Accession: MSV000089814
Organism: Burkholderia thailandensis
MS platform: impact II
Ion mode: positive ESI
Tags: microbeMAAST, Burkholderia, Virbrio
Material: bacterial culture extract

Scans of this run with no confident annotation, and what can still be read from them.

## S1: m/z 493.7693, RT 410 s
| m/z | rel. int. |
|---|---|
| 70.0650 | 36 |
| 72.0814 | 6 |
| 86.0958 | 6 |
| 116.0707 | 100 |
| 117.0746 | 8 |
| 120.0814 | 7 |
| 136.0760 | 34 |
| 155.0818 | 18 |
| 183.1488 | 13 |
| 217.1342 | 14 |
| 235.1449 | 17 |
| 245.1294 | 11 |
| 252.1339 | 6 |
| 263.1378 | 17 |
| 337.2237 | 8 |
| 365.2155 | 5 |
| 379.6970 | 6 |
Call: Low-mass fragments fit 120.0814 C8H10N+, 116.0707 C5H10NO2+, 86.0958 C5H12N+, 72.0814 C4H10N+, 70.0650 C4H8N+. Often a marker: 70.0650 (proline immonium); isomers are possible.

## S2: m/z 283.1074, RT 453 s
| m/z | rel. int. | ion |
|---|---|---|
| 120.0434 | 4 |  |
| 128.0493 | 43 | C9H6N+ |
| 129.0524 | 5 |  |
| 146.0598 | 100 | C9H8NO+ |
| 147.0633 | 15 |  |
Call: Likely formula C16H14N2O3 ([M+H]+, ion C16H15N2O3+).

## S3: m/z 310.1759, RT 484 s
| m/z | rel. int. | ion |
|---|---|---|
| 91.0540 | 5 | C7H7+ |
| 119.0494 | 6 | C8H7O+ |
| 123.0440 | 9 | C7H7O2+ |
| 136.0759 | 51 | C8H10NO+ |
| 137.0782 | 9 |  |
| 137.1070 | 7 | C8H13N2+ |
| 165.0548 | 15 | C9H9O3+ |
| 165.1028 | 25 | C9H13N2O+ |
| 182.0813 | 63 | C9H12NO3+ |
| 183.0855 | 7 |  |
| 192.0760 | 17 | C9H10N3O2+ |
| 193.0971 | 43 | C10H13N2O2+ |
| 194.1000 | 6 |  |
| 264.1707 | 24 | C14H22N3O2+ |
| 265.1730 | 5 |  |
| 310.1760 | 100 | C15H24N3O4+ (precursor) |
Call: Ion formula probably C15H24N3O4+. The call may need more than this one scan.

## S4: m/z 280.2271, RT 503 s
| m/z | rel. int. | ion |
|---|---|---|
| 148.0748 | 17 |  |
| 149.0238 | 4 |  |
| 149.0829 | 41 | C9H11NO+• |
| 150.0897 | 11 |  |
| 166.0853 | 4 |  |
| 167.0938 | 9 | C9H13NO2+• |
| 262.2163 | 64 | C17H28NO+ |
| 263.2199 | 10 |  |
| 278.2102 | 6 |  |
| 280.2275 | 100 | C17H30NO2+ (precursor) |
Call: Likely formula C17H29NO2 ([M+H]+, ion C17H30NO2+).

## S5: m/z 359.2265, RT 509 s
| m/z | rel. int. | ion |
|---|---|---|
| 95.0852 | 19 | C7H11+ |
| 105.0697 | 9 | C8H9+ |
| 107.0490 | 100 | C7H7O+ |
| 107.0858 | 19 | C8H11+ |
| 108.0519 | 7 |  |
| 119.0851 | 8 | C9H11+ |
| 121.1013 | 7 | C9H13+ |
| 133.0646 | 19 | C9H9O+ |
| 143.0857 | 6 | C11H11+ |
| 145.0646 | 16 | C10H9O+ |
| 145.1019 | 8 | C11H13+ |
| 159.0810 | 14 | C11H11O+ |
| 173.0948 | 11 | C10H11N3+• |
| 201.1270 | 15 | C14H17O+ |
| 211.1124 | 8 |  |
| 229.1215 | 21 |  |
| 246.1491 | 23 | C15H20NO2+ |
| 312.2146 | 17 | C15H28N4O3+• |
Call: Ion formula probably C16H31N4O5+. The call may need more than this one scan.

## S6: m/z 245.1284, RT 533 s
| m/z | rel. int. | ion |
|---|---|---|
| 70.0644 | 20 | C4H8N+ |
| 98.0603 | 19 | C5H8NO+ |
| 118.0854 | 13 | C5H12NO2+ |
| 120.0807 | 52 | C8H10N+ |
| 144.0819 | 15 | C10H10N+ |
| 154.0735 | 31 | C7H10N2O2+• |
| 173.0830 | 100 | C11H11NO+• |
| 184.2054 | 54 |  |
| 186.0910 | 18 | C12H12NO+ |
| 245.1280 | 76 | C14H17N2O2+ (precursor) |
Call: Tentatively cyclo(L-Phe-D-Pro), O=C1NC(Cc2ccccc2)C(=O)N2CCCC12 or a related isomer (C14H16N2O2, [M+H]+).
Ranked candidates for C14H16N2O2 [M+H]+: cyclo(L-Phe-D-Pro), O=C1NC(Cc2ccccc2)C(=O)N2CCCC12 (0.51); none of these (0.49)

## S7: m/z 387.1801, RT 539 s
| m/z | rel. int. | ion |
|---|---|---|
| 105.0698 | 100 | C8H9+ |
| 106.0738 | 7 |  |
| 119.0491 | 4 | C8H7O+ |
| 121.0646 | 12 | C8H9O+ |
| 167.1431 | 10 | C11H19O+ |
| 368.2072 | 5 |  |
Call: [M+H]+ of C22H26O6; best candidate, uncertain: Cc1ccc(C2OC3COC(c4ccc(C)cc4)OC3C(C(O)CO)O2)cc1.
Ranked candidates for C22H26O6 [M+H]+: Cc1ccc(C2OC3COC(c4ccc(C)cc4)OC3C(C(O)CO)O2)cc1 (0.50); Cc1ccc(C2OCC(C3OC(c4ccc(C)cc4)OC3C(O)CO)O2)cc1 (0.05); Cc1ccc(C2OCC(C(O)C(O)C3COC(c4ccc(C)cc4)O3)O2)cc1 (0.04); none of these (0.41)

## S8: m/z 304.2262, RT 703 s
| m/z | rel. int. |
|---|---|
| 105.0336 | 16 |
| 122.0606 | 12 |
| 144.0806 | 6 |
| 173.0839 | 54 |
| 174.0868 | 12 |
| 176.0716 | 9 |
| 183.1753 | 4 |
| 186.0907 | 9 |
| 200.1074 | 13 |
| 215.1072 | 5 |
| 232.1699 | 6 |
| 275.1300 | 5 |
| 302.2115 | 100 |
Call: Ion formula probably C19H30NO2+.

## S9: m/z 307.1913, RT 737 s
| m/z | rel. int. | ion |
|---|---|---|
| 113.0594 | 8 | C6H9O2+ |
| 141.0548 | 8 | C7H9O3+ |
| 167.0346 | 98 | C8H7O4+ |
| 168.0374 | 5 |  |
| 185.0453 | 54 |  |
| 251.1636 | 12 | C15H23O3+ |
| 279.1952 | 15 | C17H27O3+ |
| 289.1811 | 11 | C18H25O3+ |
| 307.1909 | 100 | C18H27O4+ (precursor) |
Call: Ion formula probably C18H27O4+.
Ranked candidates for C18H26O4 [M+H]+: Iso-malleicyprol, CCCCCCCC=C(C)C(=O)c1cc(C2(O)CC2)oc1O (0.08); 1-(2-hydroxy-5-propanoylfuran-3-yl)-2-methyldec-2-en-1-one, CCCCCCCC=C(C)C(=O)c1cc(C(=O)CC)oc1O (0.08); none of these (0.84)

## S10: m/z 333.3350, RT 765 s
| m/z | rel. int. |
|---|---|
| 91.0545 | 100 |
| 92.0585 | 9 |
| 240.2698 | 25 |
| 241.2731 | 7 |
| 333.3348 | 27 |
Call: Likely Benzyl-dimethyl-tetradecylammonium, CCCCCCCCCCCCCC[N+](C)(C)Cc1ccccc1 or a close isomer (C23H42N, [M]+). Class: Benzene and substituted derivatives. What was isolated is the M+1 isotope of that ion.

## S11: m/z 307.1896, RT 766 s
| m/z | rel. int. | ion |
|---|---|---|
| 141.0566 | 6 |  |
| 167.0344 | 47 | C8H7O4+ |
| 185.0452 | 23 |  |
| 289.1809 | 5 | C18H25O3+ |
| 307.1894 | 100 | C18H27O4+ (precursor) |
Call: Likely formula C18H26O4 ([M+H]+, ion C18H27O4+).
Ranked candidates for C18H26O4 [M+H]+: 4-(8-methylnonoxycarbonyl)benzoic acid, CC(C)CCCCCCCOC(=O)c1ccc(C(=O)O)cc1 (0.07); dipentyl benzene-1,4-dicarboxylate, CCCCCOC(=O)c1ccc(C(=O)OCCCCC)cc1 (0.03); none of these (0.90)

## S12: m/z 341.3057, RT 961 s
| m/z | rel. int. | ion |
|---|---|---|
| 83.0854 | 5 | C6H11+ |
| 85.1012 | 4 | C6H13+ |
| 95.0859 | 5 | C7H11+ |
| 109.1020 | 5 | C8H13+ |
| 167.1435 | 10 | C11H19O+ |
| 341.3048 | 100 | C21H41O3+ (precursor) |
Call: Likely formula C21H40O3 ([M+H]+, ion C21H41O3+).
Ranked candidates for C21H40O3 [M+H]+: Glycidyl stearate, CCCCCCCCCCCCCCCCCC(=O)OCC1CO1 (0.23); none of these (0.77)

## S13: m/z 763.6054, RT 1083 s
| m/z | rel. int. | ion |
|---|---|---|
| 191.1803 | 5 | C14H23+ |
| 209.1900 | 6 | C14H25O+ |
| 227.2007 | 4 | C14H27O2+ |
| 293.1232 | 14 |  |
| 393.2972 | 100 | C22H42NaO4+ |
| 394.3012 | 22 |  |
| 471.4032 | 5 | C28H55O5+ |
Call: [2M+Na]+ of C22H42O4; best candidate, uncertain: Di(2-ethylhexyl) adipate, CCCCC(CC)COC(=O)CCCCC(=O)OCC(CC)CCCC. Class: Fatty Acyls. This ion alone may not settle the call.
